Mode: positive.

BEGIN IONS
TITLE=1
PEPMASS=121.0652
79.055 13 C6H7+ (C2H2O lost)
84.961 100
91.055 29 C7H7+ (CH2O lost)
93.071 73 C7H9+ (CO lost)
95.050 24 C6H7O+ (C2H2 lost)
102.971 7
103.055 14 C8H7+ (H2O lost)
105.045 13
105.071 8
121.066 84 precursor
END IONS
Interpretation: Ion formula C8H9O+; adduct and structure open. Retention 10.5 min.

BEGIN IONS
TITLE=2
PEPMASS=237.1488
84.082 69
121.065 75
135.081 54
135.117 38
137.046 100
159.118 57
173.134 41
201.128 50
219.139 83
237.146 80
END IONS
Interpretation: Mass differences fit H2O to 219.139, 2 H2O to 201.128, CH2O2 + H2O to 173.134. Low-mass fragments fit 173.134 C13H17+, 159.118 C12H15+, 135.117 C10H15+, 121.065 C8H9O+, 84.082 C5H10N+. Often a marker: 84.082 (lysine or pipecolate immonium); isomers are possible. Retention 10.5 min.

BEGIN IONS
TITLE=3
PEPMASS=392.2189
70.066 10 C4H8N+
86.097 65 C5H12N+
88.076 25 C4H10NO+
98.097 20 C6H12N+
116.071 33 C5H10NO2+
120.081 47 C8H10N+
171.150 18 C9H19N2O+
199.145 100 C10H19N2O2+ (C10H11NO3 lost)
263.141 12 C14H19N2O3+ (C6H11NO2 lost)
392.219 9 precursor
END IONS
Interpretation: Best ion formula, uncertain: C20H30N3O5+. Retention 10.5 min.

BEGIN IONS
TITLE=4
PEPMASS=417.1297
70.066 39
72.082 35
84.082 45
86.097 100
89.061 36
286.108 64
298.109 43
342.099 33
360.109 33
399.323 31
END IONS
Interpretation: Mass differences fit C2H5NO2 to 342.099. Candidate ion formulas, none certain: C20H21N2O8+ (86% of fragment height). Top candidate: [M+H]+ of C20H20N2O8. If C20H21N2O8+: main product ions: 360.109 C18H18NO7+, 342.099 C18H16NO6+, 298.109 C17H16NO4+, 286.108 C16H16NO4+, 89.061 C4H9O2+, 86.097 C5H12N+, 84.082 C5H10N+, 72.082 C4H10N+, 70.066 C4H8N+. Retention 10.5 min.

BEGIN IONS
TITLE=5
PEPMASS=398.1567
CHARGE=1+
70.066 24 C4H8N+
72.082 16 C4H10N+
84.045 18 C4H6NO+
84.082 24 C5H10N+
86.097 22 C5H12N+
134.097 31 C9H12N+
161.108 35 C10H13N2+
178.087 36 C10H12NO2+
205.098 100 C11H13N2O2+ (C6H11NO6 lost)
269.114 18 C12H17N2O5+ (C5H7NO3 lost)
END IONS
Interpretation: Best ion formula, uncertain: C17H24N3O8+. Retention 10.5 min.

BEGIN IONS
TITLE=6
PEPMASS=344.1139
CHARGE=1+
70.066 10 C4H8N+
84.082 13 C5H10N+
86.097 20
89.061 20 C4H9O2+
114.067 9
116.071 11 C5H10NO2+
122.061 9 C7H8NO+
133.086 11
180.066 14 C9H10NO3+ (C9H8O3 lost)
181.074 100 C9H11NO3+•
END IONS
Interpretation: Best ion formula, uncertain: C18H18NO6+. Retention 10.4 min.

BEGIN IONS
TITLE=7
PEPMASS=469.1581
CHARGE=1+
70.066 39 C4H8N+
72.082 38 C4H10N+
84.082 35 C5H10N+
86.097 40 C5H12N+
116.071 34 C5H10NO2+
120.081 100 C8H10N+
141.103 55 C7H13N2O+
269.096 75 C12H17N2O3S+
316.167 44 C17H22N3O3+ (C3H7NO2S2 lost)
348.139 38 C17H22N3O3S+ (C3H7NO2S lost)
END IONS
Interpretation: Likely formula C20H28N4O5S2 ([M+H]+, ion C20H29N4O5S2+). Retention 10.5 min.
Chance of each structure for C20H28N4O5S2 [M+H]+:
  CC(C)C1NC(=O)C(N)CSSCC(C(=O)O)NC(=O)C(Cc2ccccc2)NC1=O (in silico) 0.13
  something else 0.87

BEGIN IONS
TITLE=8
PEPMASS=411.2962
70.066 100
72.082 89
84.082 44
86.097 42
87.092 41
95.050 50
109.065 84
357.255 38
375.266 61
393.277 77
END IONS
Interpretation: Low-mass fragments fit 109.065 C7H9O+, 95.050 C6H7O+, 87.092 C4H11N2+, 86.097 C5H12N+, 84.082 C5H10N+, 72.082 C4H10N+, 70.066 C4H8N+. Often a marker: 86.097 (leucine or isoleucine immonium), 84.082 (lysine or pipecolate immonium), 70.066 (proline immonium); isomers are possible. Retention 10.5 min.

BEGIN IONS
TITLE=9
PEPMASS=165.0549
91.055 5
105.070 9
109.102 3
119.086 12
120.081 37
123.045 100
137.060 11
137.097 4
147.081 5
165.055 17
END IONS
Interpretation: Mass differences fit CO to 137.060, C2H2O to 123.045. Low-mass fragments fit 105.070 C8H9+, 91.055 C7H7+. Retention 10.4 min.

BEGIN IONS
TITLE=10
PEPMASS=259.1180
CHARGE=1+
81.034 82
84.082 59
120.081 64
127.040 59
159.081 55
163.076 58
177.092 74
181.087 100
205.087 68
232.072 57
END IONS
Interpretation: Mass differences fit 3 H2O to 205.087. Low-mass fragments fit 120.081 C8H10N+, 84.082 C5H10N+, 81.034 C5H5O+. Often a marker: 120.081 (phenylalanine immonium), 84.082 (lysine or pipecolate immonium); isomers are possible. Retention 10.4 min.

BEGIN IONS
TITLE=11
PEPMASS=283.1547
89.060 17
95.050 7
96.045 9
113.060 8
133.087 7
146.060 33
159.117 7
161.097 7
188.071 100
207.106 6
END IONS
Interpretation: Likely formula C15H22O5 ([M+H]+, ion C15H23O5+). Some main peaks are unassigned, so the spectrum may be mixed. Retention 10.5 min.

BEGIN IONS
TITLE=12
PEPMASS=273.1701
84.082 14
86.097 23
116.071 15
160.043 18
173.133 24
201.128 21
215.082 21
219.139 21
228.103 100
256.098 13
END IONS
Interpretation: Mass differences fit 3 H2O to 219.139. Low-mass fragments fit 86.097 C5H12N+, 84.082 C5H10N+. Often a marker: 86.097 (leucine or isoleucine immonium); isomers are possible. Retention 10.5 min.

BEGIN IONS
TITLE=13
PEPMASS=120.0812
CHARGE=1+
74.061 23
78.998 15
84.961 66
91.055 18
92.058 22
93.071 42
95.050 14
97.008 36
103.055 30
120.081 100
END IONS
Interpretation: Ion formula C8H10N+; adduct and structure open. Retention 10.5 min.

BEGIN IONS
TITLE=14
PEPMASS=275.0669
84.082 8
121.102 6
184.064 11 C11H8N2O+•
199.051 6 C11H7N2O2+ (C2H4O3 lost)
212.059 10 C12H8N2O2+•
228.103 11
229.106 12
239.046 8 C13H7N2O3+ (2 H2O lost)
257.056 75 C13H9N2O4+ (H2O lost)
275.067 100 precursor
END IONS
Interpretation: Likely formula C13H10N2O5 ([M+H]+, ion C13H11N2O5+). Retention 10.5 min.

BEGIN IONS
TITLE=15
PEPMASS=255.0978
69.071 31 C5H9+ (C6H6N2O5 lost)
81.071 19 C6H9+ (C5H6N2O5 lost)
99.045 21 C5H7O2+ (C6H8N2O3 lost)
159.117 20
175.112 22
201.128 20
209.093 64 C10H13N2O3+ (CH2O2 lost)
219.139 49
237.149 34
255.098 100 precursor
END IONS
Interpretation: Best ion formula, uncertain: C11H15N2O5+. Retention 10.5 min.

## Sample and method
Source: Mus musculus
Acquired on: Q-Exactive
Study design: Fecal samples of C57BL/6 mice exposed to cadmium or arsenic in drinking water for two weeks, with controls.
Medium: drinking water
Method: nanoLC Q-Exactive positive DDA
Time: 2 weeks exposure
Material: feces
Strain: C57BL/6
Title: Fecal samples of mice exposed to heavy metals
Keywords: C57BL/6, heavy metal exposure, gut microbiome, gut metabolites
